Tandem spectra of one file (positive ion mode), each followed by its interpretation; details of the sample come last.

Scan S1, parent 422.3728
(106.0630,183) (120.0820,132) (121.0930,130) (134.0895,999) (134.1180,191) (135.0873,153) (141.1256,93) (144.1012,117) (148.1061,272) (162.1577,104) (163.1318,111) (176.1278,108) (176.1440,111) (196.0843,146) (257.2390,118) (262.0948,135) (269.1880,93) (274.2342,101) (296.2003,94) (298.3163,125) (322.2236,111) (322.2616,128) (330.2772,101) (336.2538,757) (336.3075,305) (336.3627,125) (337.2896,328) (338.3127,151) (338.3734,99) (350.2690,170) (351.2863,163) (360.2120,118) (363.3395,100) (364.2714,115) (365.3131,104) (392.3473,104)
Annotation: By mass alone: 163.1318 C8H19O3+, 134.1180 C6H16NO2+. Formula: undetermined. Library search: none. Retention 9.6 min.

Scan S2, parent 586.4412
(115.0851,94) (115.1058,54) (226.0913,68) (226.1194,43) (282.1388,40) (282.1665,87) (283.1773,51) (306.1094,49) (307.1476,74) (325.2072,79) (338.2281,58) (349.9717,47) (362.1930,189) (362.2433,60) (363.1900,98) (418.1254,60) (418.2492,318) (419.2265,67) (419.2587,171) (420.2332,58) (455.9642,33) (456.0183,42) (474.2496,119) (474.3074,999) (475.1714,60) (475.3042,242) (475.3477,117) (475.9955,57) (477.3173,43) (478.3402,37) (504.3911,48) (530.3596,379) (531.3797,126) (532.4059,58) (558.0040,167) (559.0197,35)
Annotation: Ion formula probably C36H61NO3P+. This scan alone may not settle the call. Some main peaks are unassigned, so the spectrum may be mixed. Retention 9.8 min.

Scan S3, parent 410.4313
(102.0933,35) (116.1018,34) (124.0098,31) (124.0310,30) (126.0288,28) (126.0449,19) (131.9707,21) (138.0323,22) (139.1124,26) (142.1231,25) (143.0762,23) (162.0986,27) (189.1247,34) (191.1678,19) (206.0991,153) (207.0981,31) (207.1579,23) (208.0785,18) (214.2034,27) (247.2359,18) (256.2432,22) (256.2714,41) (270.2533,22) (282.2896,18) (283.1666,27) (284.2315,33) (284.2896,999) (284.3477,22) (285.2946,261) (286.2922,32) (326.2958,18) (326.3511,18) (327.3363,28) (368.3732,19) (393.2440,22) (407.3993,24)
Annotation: Composition C27H56NO+; not identified further. This scan alone may not settle the call. Some main peaks are unassigned, so the spectrum may be mixed. Retention 9.7 min.

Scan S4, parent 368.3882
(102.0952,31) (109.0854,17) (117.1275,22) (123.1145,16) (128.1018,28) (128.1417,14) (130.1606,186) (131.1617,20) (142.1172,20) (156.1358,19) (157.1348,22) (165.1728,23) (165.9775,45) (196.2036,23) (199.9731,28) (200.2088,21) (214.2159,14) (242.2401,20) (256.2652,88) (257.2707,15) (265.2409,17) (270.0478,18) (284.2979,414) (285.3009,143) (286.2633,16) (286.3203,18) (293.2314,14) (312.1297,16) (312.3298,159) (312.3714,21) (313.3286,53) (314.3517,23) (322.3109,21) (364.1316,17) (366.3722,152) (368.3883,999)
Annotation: Ion formula probably C24H50NO+. This scan alone may not settle the call. Retention 9.4 min.

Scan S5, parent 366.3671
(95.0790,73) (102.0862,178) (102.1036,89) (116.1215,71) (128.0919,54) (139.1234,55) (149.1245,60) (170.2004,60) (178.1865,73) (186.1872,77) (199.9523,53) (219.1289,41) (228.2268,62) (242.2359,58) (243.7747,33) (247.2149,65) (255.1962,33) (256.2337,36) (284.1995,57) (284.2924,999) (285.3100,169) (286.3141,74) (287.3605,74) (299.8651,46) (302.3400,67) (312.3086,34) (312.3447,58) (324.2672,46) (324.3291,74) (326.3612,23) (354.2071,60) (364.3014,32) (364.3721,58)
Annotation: By mass alone: 139.1234 C8H15N2+, 102.1036 C4H12N3+. Formula: undetermined. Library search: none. Retention 9.5 min.

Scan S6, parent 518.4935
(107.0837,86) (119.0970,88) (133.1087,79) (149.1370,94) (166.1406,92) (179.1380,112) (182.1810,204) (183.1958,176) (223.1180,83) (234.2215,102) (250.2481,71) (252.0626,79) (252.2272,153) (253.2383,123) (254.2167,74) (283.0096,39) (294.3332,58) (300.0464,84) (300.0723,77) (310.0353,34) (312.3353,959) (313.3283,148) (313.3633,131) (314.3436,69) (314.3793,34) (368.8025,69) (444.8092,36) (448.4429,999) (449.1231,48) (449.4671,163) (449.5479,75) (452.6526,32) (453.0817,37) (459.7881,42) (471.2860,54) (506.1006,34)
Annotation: Ion formula probably C34H64NO2+. This scan alone may not settle the call. Some main peaks are unassigned, so the spectrum may be mixed. Retention 9.8 min.

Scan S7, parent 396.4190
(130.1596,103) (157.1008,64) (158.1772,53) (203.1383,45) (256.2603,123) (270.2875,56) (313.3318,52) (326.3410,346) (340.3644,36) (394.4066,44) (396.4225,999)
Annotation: Tentatively amylamine-C21:0, CCCCCCCCCCCCCCCCCCCCC(=O)NCCCCC or a related isomer (C26H53NO, [M+H]+). Retention 9.8 min.
Chance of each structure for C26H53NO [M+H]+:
  amylamine-C21:0, CCCCCCCCCCCCCCCCCCCCC(=O)NCCCCC, p=0.13
  N-decylhexadecanamide, CCCCCCCCCCCCCCCC(=O)NCCCCCCCCCC, p=0.07
  N,N-dibutyloctadecanamide, CCCCCCCCCCCCCCCCCC(=O)N(CCCC)CCCC, p=0.06
  N,N-dipentylhexadecanamide, CCCCCCCCCCCCCCCC(=O)N(CCCCC)CCCCC, p=0.03
  none of these, p=0.71
Annotated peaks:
  130.1596: C8H20N+
  326.3410: C21H44NO+ (loss of C5H10)
  396.4225: C26H54NO+ (precursor)

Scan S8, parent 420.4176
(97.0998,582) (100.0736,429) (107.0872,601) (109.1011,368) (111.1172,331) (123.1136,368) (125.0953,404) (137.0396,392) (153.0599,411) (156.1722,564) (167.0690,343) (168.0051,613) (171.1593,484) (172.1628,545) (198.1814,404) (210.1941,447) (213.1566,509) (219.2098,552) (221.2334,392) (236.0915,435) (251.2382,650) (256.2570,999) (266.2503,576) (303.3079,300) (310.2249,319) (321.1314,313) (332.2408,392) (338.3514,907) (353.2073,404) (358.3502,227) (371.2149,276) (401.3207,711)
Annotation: By mass alone: 111.1172 C8H15+, 109.1011 C8H13+, 97.0998 C7H13+. Formula: undetermined. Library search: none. Retention 9.4 min.

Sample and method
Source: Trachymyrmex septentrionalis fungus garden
MS platform: maXis
Extract: DCM:MeOH 2:1
Material: fungus garden
Method: C18 UHPLC, maXis Q-TOF ESI
Title: 20180213 NSF FGA metadata MassIVE
MassIVE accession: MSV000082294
